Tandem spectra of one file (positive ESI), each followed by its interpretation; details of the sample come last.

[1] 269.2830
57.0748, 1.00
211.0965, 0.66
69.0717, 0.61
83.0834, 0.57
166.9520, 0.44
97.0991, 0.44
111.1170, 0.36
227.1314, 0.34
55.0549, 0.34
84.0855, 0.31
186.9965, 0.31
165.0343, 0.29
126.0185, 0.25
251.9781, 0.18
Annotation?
Best ion formula, uncertain: C18H37O+. tR 5.4 min.

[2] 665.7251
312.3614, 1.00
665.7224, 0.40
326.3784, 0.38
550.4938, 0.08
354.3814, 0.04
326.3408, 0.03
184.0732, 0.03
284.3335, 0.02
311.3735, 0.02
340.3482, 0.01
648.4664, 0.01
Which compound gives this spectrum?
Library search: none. Candidate ion formulas, none certain: C44H93N2O+, score 0.31. tR 5.6 min.

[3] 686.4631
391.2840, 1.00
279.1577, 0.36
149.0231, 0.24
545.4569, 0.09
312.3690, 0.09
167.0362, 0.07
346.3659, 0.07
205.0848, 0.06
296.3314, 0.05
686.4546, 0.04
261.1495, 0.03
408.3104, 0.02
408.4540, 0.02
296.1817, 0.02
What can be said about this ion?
Best ion formula, uncertain: C40H64NO8+. Another ion of the same compound would help confirm this. tR 5.3 min.
Assigned peaks: 149.0231: C8H5O3+; 205.0848: C12H13O3+; 279.1577: C16H23O4+; 296.3314: C20H42N+; 391.2840: C24H39O4+; 545.4569: C35H61O4+

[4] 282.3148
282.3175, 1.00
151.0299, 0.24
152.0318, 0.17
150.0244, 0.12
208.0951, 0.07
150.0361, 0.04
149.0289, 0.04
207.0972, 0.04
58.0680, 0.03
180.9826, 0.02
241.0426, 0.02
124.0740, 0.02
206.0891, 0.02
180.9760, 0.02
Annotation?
Ion formula C19H40N+; adduct and structure open. May be an in-source fragment. tR 5.5 min.

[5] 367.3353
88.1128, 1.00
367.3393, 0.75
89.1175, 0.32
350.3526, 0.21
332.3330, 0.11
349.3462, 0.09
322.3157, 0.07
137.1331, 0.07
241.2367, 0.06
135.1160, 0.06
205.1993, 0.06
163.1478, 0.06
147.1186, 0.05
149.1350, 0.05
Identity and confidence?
Best ion formula, uncertain: C27H43+. Another ion of the same compound would help confirm this. tR 5.4 min.

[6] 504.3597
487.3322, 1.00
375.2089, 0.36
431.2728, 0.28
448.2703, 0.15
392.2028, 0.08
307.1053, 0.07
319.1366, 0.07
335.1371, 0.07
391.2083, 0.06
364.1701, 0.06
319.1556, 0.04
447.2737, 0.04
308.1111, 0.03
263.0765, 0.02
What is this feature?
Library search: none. Candidate ion formulas, none certain: C32H46N3O2+, score 0.25. tR 5.0 min.

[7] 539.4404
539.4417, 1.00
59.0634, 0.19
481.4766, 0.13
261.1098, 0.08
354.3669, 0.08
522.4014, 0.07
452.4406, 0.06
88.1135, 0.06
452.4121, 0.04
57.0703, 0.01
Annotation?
Best ion formula, uncertain: C31H59N2O5+. Another ion of the same compound would help confirm this. tR 5.5 min.

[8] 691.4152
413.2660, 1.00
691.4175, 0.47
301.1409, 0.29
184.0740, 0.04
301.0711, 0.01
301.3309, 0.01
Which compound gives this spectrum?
Best ion formula, uncertain: C40H60NaO8+. This scan alone may not settle the call. tR 4.9 min.
Assigned peaks: 301.1409: C16H22NaO4+; 413.2660: C24H38NaO4+; 691.4175: C40H60NaO8+ (precursor)

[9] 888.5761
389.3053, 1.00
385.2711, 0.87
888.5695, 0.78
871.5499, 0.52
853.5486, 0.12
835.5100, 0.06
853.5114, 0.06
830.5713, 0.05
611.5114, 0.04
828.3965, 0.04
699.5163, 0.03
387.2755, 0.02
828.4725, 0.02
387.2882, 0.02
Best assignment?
Best ion formula, uncertain: C50H83NO10P+. tR 5.1 min.
Assigned peaks: 385.2711: C18H42O6P+; 389.3053: C25H41O3+; 830.5713: C48H81NO8P+; 871.5499: C50H80O10P+; 888.5695: C50H83NO10P+ (precursor)

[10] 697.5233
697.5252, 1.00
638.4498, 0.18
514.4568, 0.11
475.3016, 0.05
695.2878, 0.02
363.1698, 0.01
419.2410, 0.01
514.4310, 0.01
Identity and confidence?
Ion C37H75N2NaO6P+, likely [M+Na]+ of C37H75N2O6P; structure open. tR 5.2 min.
Assigned peaks: 638.4498: C34H66NNaO6P+; 697.5252: C37H75N2NaO6P+ (precursor)

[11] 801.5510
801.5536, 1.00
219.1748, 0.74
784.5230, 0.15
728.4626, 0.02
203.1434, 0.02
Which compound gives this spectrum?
Tentatively Irganox 3114, CC(C)(C)c1cc(Cn2c(=O)n(Cc3cc(C(C)(C)C)c(O)c(C(C)(C)C)c3)c(=O)n(Cc3cc(C(C)(C)C)c(O)c(C(C)(C)C)c3)c2=O)cc(C(C)(C)C)c1O (C48H69N3O6, [M+NH4]+). Likely class: Benzene and substituted derivatives. tR 5.6 min.
Ranked candidates for C48H69N3O6 [M+NH4]+: Irganox 3114, CC(C)(C)c1cc(Cn2c(=O)n(Cc3cc(C(C)(C)C)c(O)c(C(C)(C)C)c3)c(=O)n(Cc3cc(C(C)(C)C)c(O)c(C(C)(C)C)c3)c2=O)cc(C(C)(C)C)c1O, p=65%; other, p=35%
Assigned peaks: 219.1748: C15H23O+; 784.5230: C48H70N3O6+; 801.5536: C48H73N4O6+ (precursor)

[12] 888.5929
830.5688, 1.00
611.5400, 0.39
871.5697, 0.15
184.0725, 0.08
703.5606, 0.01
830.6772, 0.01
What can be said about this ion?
Ion C47H87NO12P+, likely [M+NH4]+ of C47H83O12P; structure open. This scan alone may not settle the call. tR 5.7 min.
Assigned peaks: 184.0725: C5H15NO4P+; 611.5400: C41H71O3+; 830.5688: C45H83O11P+•; 871.5697: C47H84O12P+

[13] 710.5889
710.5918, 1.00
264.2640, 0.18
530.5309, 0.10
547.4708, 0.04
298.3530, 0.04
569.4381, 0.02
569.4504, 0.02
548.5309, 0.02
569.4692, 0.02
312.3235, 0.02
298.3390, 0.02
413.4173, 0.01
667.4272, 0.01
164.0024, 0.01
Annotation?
Ion formula C42H80NO7+; adduct and structure open. tR 5.7 min.

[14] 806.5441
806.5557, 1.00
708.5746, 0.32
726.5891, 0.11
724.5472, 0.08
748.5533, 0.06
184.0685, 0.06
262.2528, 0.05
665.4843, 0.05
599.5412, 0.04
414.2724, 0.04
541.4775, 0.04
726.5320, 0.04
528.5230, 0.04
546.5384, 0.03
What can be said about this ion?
Ion formula C42H80NO11S+; adduct and structure open. This scan alone may not settle the call. tR 5.2 min.
Assigned peaks: 262.2528: C18H32N+; 414.2724: C18H40NO9+; 724.5472: C42H76O9+•; 726.5320: C41H76NO7S+; 726.5891: C42H80NO8+

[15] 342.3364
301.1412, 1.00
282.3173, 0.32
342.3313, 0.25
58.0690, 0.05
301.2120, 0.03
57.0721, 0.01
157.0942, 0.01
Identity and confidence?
Best ion formula, uncertain: C21H44NO2+. tR 5.5 min.

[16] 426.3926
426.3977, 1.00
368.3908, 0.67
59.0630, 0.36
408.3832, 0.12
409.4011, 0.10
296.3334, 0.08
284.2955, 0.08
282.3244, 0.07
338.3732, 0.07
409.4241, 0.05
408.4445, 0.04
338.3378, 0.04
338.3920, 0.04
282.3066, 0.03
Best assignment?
Ion formula C26H52NO3+; adduct and structure open. This scan alone may not settle the call. tR 5.2 min.
Assigned peaks: 284.2955: C18H38NO+; 296.3334: C20H42N+; 368.3908: C24H50NO+; 408.3832: C26H50NO2+; 426.3977: C26H52NO3+ (precursor)

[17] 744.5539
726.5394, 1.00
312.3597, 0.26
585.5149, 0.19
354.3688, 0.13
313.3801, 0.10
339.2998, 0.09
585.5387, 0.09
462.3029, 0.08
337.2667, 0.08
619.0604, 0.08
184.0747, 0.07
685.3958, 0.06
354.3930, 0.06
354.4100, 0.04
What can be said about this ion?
Best ion formula, uncertain: C41H79NO8P+. This scan alone may not settle the call. tR 5.4 min.
Assigned peaks: 354.4100: C24H52N+; 585.5387: C36H74O3P+; 726.5394: C41H77NO7P+

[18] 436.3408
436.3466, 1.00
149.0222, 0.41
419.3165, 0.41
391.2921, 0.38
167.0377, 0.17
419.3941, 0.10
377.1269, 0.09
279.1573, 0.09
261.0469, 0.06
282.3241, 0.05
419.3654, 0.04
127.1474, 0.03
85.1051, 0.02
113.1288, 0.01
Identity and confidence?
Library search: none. No confident formula. Mass differences fit NH3 to 419.3165. Small ions: 127.1474 C9H19+. tR 5.2 min.

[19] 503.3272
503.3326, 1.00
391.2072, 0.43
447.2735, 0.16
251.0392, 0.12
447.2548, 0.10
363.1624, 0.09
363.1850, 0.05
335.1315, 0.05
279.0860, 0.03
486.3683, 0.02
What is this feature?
Ion formula C30H48O4P+; adduct and structure open. This scan alone may not settle the call. tR 5.1 min.

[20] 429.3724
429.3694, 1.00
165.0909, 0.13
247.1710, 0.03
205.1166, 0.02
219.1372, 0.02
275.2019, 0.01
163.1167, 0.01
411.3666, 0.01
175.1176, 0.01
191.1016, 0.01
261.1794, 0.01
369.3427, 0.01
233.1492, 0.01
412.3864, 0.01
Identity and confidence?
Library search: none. Candidate ion formulas, none certain: C29H49O2+, score 0.55. Under C29H49O2+: fragment formulas: 275.2019 C18H27O2+, 247.1710 C16H23O2+, 219.1372 C14H19O2+, 165.0909 C10H13O2+. tR 5.5 min.

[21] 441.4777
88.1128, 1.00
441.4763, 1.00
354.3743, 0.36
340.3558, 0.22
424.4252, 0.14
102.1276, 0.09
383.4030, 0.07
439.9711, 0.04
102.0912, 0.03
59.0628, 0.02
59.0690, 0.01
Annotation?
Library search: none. Candidate ion formulas, none certain: C28H61N2O+, score 0.51. If right, neutral C28H60N2O, [M+H]+. Under C28H61N2O+: fragment formulas: 354.3743 C23H48NO+, 340.3558 C22H46NO+, 102.1276 C6H16N+, 88.1128 C5H14N+. tR 5.6 min.

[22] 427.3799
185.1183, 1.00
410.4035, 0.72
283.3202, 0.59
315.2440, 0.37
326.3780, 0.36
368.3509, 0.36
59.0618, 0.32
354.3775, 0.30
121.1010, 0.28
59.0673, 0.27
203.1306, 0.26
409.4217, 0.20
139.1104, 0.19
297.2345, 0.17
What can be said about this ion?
Ion formula C26H51O4+; adduct and structure open. This scan alone may not settle the call. tR 5.5 min.

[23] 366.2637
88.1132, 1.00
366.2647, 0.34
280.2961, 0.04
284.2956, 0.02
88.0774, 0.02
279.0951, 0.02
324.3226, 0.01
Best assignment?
Best ion formula, uncertain: C21H36NO4+. This scan alone may not settle the call. tR 4.9 min.
Assigned peaks: 88.1132: C5H14N+; 366.2647: C21H36NO4+ (precursor)

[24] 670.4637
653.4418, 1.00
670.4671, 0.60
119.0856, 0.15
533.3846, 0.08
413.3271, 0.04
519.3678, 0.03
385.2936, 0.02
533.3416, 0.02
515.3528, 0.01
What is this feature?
Ion C40H64NO7+, likely [M+NH4]+ of C40H60O7; structure open. tR 5.4 min.
Ranked candidates for C40H60O7 [M+NH4]+: CCCCCCCCCCCCCCCCCC(=O)OCC(O)C1OC(c2ccc(C)cc2)OC2COC(c3ccc(C)cc3)OC21, p=30%; CCCCCCCCCCCCCCCCCC(=O)OCC(O)C1OC(c2ccc(C)c(C)c2)OC2COC(c3ccccc3)OC21 (in silico), p=3%; CCCCCCCCCCCCCCCC(=O)OCC(O)C1OC(c2ccc(CC)cc2)OC2COC(c3ccc(CC)cc3)OC21 (in silico), p=3%; other, p=64%
Assigned peaks: 119.0856: C9H11+; 533.3846: C32H53O6+; 653.4418: C40H61O7+; 670.4671: C40H64NO7+ (precursor)

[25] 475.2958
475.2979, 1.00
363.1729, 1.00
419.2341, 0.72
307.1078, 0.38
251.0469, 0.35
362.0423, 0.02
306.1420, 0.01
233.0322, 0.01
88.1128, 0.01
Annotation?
Tentatively bis(2,4-ditert-butylphenyl) hydrogen phosphate, CC(C)(C)c1ccc(OP(=O)(O)Oc2ccc(C(C)(C)C)cc2C(C)(C)C)c(C(C)(C)C)c1 (C28H43O4P, [M+H]+). Likely class: Organic phosphoric acids and derivatives. tR 5.7 min.
Ranked candidates for C28H43O4P [M+H]+: bis(2,4-ditert-butylphenyl) hydrogen phosphate, CC(C)(C)c1ccc(OP(=O)(O)Oc2ccc(C(C)(C)C)cc2C(C)(C)C)c(C(C)(C)C)c1, p=59%; other, p=41%
Assigned peaks: 251.0469: C12H12O4P+; 307.1078: C16H20O4P+; 363.1729: C20H28O4P+; 419.2341: C24H36O4P+; 475.2979: C28H44O4P+ (precursor)

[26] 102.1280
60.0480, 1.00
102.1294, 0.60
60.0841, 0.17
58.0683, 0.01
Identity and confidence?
Best ion formula, uncertain: C6H16N+. tR 5.3 min.

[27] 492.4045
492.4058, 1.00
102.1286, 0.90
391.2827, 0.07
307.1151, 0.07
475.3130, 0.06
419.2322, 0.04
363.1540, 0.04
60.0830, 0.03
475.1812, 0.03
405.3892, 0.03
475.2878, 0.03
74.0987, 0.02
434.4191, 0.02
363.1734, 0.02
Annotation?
Best ion formula, uncertain: C30H54NO4+. This scan alone may not settle the call. tR 5.0 min.
Assigned peaks: 391.2827: C24H39O4+; 492.4058: C30H54NO4+ (precursor)

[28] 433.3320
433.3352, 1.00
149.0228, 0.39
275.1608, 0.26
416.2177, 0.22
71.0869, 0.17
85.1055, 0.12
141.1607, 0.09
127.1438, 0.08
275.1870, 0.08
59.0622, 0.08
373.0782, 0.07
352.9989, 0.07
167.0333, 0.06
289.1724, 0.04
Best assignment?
Ion formula C27H45O4+; adduct and structure open. This scan alone may not settle the call. tR 5.2 min.

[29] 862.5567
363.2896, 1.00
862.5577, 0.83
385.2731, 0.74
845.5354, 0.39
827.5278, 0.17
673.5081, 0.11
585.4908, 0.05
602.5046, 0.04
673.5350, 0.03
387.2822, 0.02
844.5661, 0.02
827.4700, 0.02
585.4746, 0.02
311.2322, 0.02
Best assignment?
Best ion formula, uncertain: C48H81NO10P+. tR 4.9 min.
Assigned peaks: 363.2896: C23H39O3+; 585.4908: C38H65O4+; 827.5278: C48H76O9P+; 845.5354: C48H78O10P+; 862.5577: C48H81NO10P+ (precursor)

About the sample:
Organism or sample type: Mus musculus
Run details: material: dorsal root ganglia; time: 16 weeks of age; treatment: high-fat diet plus streptozotocin; strain: C57BL/6
Data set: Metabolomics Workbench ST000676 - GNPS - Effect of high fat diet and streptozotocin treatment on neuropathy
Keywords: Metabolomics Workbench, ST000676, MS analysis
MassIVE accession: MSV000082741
